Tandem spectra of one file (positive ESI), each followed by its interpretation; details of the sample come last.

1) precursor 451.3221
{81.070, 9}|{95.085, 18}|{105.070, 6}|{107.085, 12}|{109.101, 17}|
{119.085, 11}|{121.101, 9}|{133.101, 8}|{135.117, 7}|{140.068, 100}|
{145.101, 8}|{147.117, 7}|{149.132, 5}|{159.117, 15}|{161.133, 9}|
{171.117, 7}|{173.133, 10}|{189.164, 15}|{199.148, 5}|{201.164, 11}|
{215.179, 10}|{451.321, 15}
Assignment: Ion formula C30H43O3+; adduct and structure open. Elutes at 4.9 min.

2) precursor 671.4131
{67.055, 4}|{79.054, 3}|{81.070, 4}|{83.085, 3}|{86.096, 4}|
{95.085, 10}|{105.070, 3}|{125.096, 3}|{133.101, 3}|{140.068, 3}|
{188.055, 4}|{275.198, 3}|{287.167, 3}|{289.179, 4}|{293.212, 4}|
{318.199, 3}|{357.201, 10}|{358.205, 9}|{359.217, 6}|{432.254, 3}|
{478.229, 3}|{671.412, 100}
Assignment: Low-mass fragments fit 95.085 C7H11+, 86.096 C5H12N+, 81.070 C6H9+. Elutes at 4.9 min.

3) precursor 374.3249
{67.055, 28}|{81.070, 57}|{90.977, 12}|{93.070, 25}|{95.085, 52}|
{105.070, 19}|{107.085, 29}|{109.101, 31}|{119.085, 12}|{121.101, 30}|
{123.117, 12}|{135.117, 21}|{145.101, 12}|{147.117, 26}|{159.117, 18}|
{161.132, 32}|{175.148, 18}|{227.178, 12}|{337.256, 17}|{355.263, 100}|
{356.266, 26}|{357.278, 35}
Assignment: Low-mass fragments fit 161.132 C12H17+, 95.085 C7H11+, 81.070 C6H9+. Elutes at 4.9 min.

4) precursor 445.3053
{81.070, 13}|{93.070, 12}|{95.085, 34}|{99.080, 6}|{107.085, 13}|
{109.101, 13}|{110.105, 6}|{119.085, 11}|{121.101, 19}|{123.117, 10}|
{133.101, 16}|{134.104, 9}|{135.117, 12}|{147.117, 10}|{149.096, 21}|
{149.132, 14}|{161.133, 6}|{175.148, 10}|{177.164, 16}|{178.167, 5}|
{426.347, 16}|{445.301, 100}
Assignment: Low-mass fragments fit 133.101 C10H13+, 121.101 C9H13+, 95.085 C7H11+. Ranked ion formulas (unconfirmed): C26H41N2O4+ (score 0.19, explains 91%). Elutes at 4.9 min.

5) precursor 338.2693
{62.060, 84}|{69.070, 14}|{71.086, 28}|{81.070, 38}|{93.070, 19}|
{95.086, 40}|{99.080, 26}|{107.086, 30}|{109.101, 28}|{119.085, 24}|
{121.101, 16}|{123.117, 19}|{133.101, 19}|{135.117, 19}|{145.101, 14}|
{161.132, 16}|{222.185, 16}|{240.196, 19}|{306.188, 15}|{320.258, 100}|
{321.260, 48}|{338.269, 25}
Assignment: Neutral losses: H2O to 320.258. Tentatively the lipid NAE 18:3;O (C20H35NO3, [M+H]+). Elutes at 4.9 min.

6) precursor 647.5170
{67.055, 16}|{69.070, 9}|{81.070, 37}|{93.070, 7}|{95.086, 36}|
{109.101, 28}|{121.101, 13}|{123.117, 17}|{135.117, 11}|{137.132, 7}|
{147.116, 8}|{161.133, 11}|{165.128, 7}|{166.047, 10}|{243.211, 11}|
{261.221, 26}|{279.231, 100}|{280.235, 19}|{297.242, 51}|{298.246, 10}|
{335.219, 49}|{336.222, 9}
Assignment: Low-mass fragments fit 109.101 C8H13+, 95.086 C7H11+, 81.070 C6H9+. Elutes at 4.9 min.

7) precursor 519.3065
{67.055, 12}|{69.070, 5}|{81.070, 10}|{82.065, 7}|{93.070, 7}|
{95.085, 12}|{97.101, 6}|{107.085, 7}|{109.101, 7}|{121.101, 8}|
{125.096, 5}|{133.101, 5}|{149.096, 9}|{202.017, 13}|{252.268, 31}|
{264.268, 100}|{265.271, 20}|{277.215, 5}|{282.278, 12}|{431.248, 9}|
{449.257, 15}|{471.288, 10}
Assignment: Ion formula probably C31H44NaO5+. Another ion of the same compound would help confirm this. Much of the strong signal is not assigned to this ion. Elutes at 4.9 min.

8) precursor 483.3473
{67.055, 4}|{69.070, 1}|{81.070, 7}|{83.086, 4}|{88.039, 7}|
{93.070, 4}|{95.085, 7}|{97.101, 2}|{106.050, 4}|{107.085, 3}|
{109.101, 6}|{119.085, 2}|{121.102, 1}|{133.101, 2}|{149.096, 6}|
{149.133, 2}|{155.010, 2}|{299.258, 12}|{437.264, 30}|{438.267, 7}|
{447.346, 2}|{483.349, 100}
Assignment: Low-mass fragments fit 95.085 C7H11+, 88.039 C3H6NO2+, 81.070 C6H9+. Elutes at 4.9 min.

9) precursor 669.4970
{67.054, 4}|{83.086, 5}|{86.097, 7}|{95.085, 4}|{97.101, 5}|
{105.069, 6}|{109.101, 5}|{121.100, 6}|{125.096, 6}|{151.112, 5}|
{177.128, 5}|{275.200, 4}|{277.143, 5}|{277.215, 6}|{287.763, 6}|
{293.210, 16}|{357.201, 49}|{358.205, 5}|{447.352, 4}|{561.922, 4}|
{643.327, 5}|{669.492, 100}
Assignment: Low-mass fragments fit 109.101 C8H13+, 105.069 C8H9+, 86.097 C5H12N+. Elutes at 5.0 min.

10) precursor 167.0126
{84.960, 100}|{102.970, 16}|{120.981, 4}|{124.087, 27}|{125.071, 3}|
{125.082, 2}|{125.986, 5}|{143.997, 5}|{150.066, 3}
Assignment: Reads as calcium adduct ion (CaC5H7N2O2+). Elutes at 5.0 min.

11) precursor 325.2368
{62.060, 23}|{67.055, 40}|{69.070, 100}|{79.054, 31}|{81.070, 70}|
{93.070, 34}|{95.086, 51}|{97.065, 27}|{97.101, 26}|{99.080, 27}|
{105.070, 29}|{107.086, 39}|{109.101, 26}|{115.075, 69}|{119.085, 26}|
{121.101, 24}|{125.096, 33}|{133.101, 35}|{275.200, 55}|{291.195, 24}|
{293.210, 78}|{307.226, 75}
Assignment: Neutral losses: H2O to 307.226, CH4O to 293.210. Ion C19H33O4+, likely [M+H]+ of C19H32O4; structure open. Elutes at 5.0 min.

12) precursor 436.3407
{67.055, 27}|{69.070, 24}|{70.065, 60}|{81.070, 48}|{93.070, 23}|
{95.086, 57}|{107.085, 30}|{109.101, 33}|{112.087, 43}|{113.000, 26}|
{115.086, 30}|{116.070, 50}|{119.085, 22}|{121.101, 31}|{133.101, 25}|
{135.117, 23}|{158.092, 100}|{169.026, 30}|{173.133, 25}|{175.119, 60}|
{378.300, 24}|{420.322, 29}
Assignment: Ion formula C26H46NO4+; adduct and structure open. This scan alone may not settle the call. Elutes at 5.0 min.

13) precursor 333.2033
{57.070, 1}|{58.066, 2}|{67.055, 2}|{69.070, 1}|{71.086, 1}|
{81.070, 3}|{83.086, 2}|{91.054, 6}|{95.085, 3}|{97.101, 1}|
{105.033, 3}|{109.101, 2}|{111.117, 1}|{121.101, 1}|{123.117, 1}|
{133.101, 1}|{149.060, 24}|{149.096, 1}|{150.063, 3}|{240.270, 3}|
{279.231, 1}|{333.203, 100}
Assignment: Ion formula probably C20H29O4+. This spectrum alone may not be enough to confirm it. Elutes at 5.0 min.

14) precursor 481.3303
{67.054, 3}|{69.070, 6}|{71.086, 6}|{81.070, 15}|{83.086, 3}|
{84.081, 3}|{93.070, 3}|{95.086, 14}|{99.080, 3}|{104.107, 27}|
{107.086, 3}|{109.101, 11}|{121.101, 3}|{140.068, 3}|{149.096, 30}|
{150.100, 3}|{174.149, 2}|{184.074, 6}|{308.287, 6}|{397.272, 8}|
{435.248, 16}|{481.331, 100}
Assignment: Ion formula probably C29H46NaO4+. Another ion of the same compound would help confirm this. Elutes at 5.0 min.

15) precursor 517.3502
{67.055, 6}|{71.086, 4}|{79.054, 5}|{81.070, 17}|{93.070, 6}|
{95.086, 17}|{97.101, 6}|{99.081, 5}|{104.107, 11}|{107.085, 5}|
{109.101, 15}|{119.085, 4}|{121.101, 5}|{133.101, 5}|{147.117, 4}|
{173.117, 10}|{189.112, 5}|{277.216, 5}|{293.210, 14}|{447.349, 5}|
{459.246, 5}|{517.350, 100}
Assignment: Low-mass fragments fit 109.101 C8H13+, 95.086 C7H11+, 81.070 C6H9+. Elutes at 5.0 min.

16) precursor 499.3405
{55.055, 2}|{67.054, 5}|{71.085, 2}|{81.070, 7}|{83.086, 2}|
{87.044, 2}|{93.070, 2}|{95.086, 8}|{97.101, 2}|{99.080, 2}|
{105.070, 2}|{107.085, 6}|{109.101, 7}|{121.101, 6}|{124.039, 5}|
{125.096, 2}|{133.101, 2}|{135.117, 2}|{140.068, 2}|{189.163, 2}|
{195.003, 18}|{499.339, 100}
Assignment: Ion formula probably C31H47O5+. This scan alone may not settle the call. Elutes at 5.0 min.

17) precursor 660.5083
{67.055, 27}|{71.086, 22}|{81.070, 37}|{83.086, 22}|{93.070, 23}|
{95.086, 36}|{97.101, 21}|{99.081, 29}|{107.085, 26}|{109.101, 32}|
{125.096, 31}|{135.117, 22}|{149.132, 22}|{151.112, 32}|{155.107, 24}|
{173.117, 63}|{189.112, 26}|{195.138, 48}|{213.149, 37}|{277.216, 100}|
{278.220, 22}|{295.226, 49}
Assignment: Ion formula probably C36H70NO9+. Another ion of the same compound would help confirm this. Elutes at 5.0 min.

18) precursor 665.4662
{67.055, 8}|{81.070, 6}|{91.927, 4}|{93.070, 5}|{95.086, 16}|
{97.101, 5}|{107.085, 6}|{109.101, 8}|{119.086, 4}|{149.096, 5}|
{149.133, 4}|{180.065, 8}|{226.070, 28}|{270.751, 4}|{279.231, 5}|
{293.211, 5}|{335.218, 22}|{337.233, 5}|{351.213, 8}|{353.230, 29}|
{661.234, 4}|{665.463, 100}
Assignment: Low-mass fragments fit 109.101 C8H13+, 95.086 C7H11+, 67.055 C5H7+. Elutes at 5.0 min.

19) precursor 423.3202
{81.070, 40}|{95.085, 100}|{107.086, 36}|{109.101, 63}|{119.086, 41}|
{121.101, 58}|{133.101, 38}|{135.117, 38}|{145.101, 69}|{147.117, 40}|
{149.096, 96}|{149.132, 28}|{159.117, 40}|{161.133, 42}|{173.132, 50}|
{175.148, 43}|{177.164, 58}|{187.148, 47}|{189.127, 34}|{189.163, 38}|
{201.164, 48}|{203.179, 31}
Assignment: Ion formula probably C24H43N2O4+. This scan alone may not settle the call. Elutes at 5.0 min.

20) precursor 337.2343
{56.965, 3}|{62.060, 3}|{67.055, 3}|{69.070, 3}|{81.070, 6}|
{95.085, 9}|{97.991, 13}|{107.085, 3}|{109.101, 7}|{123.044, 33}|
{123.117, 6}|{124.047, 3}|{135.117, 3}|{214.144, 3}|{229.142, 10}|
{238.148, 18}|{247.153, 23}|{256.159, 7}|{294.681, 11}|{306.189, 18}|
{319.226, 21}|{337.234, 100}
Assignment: Low-mass fragments fit 109.101 C8H13+, 95.085 C7H11+, 81.070 C6H9+. Elutes at 5.1 min.

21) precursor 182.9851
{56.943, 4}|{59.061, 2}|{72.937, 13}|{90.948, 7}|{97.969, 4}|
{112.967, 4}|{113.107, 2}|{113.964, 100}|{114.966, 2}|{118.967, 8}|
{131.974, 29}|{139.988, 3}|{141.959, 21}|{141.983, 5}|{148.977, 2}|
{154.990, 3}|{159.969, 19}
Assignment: Reads as inorganic or metal-containing ion. Elutes at 5.1 min.

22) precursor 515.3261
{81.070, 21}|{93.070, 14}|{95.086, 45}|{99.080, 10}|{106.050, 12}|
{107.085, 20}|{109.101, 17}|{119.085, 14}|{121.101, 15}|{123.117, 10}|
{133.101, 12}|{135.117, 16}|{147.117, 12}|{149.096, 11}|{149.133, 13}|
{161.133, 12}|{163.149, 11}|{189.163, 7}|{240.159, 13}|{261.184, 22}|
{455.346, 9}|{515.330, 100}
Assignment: Low-mass fragments fit 107.085 C8H11+, 95.086 C7H11+, 81.070 C6H9+. Ranked ion formulas (unconfirmed): C33H43N2O3+ (score 0.14, explains 96%). Elutes at 5.1 min.

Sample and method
Species: Mus musculus
Acquired on: Q Exactive
Study design: Male C57BL/6N mice were exposed to five days of sleep disruption followed by recovery sleep, and fecal metabolomes were compared with control mice at baseline and at days 2 and 4 of recovery. The study asks whether sleep disruption changes the fecal metabolome and microbiome.
Strain: C57BL/6N
Material: feces
Method: C18 UHPLC, Q Exactive, positive mode
Title: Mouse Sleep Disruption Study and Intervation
Keywords: Sleep Disruption
